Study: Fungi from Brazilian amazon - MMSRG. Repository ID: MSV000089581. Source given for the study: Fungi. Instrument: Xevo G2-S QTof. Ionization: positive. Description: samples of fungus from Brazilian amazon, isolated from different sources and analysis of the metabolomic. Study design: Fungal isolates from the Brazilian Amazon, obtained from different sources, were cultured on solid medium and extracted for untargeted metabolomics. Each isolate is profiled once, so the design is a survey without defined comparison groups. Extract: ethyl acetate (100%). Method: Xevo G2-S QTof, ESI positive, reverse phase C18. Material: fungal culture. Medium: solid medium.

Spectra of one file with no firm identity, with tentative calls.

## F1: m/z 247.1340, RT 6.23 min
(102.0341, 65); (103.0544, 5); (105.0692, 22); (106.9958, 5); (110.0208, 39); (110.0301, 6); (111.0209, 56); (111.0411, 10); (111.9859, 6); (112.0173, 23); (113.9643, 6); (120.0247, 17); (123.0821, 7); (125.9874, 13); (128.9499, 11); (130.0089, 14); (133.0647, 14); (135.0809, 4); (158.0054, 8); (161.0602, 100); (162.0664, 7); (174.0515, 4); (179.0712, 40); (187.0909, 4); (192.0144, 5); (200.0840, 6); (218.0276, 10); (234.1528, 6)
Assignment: Tentative composition C15H19O3+.
Peaks:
- m/z 179.0712 C10H11O3+ (loss of C5H8)
- m/z 161.0602 C10H9O2+ (loss of C5H10O)
- m/z 135.0809 C9H11O+
- m/z 133.0647 C9H9O+
- m/z 123.0821 C8H11O+
- m/z 105.0692 C8H9+
- m/z 103.0544 C8H7+

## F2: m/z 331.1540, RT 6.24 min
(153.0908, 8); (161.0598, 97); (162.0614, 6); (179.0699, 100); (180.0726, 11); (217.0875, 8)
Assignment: Tentative composition C19H23O5+.
Peaks:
- m/z 217.0875 C13H13O3+
- m/z 179.0699 C10H11O3+
- m/z 161.0598 C10H9O2+
- m/z 153.0908 C9H13O2+

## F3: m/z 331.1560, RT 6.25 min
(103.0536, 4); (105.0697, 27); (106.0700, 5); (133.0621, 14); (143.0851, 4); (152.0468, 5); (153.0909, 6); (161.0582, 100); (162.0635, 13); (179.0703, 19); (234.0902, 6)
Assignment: Tentative composition C19H23O5+.
Peaks:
- m/z 179.0703 C10H11O3+
- m/z 161.0582 C10H9O2+
- m/z 153.0909 C9H13O2+
- m/z 143.0851 C11H11+
- m/z 105.0697 C8H9+
- m/z 103.0536 C8H7+
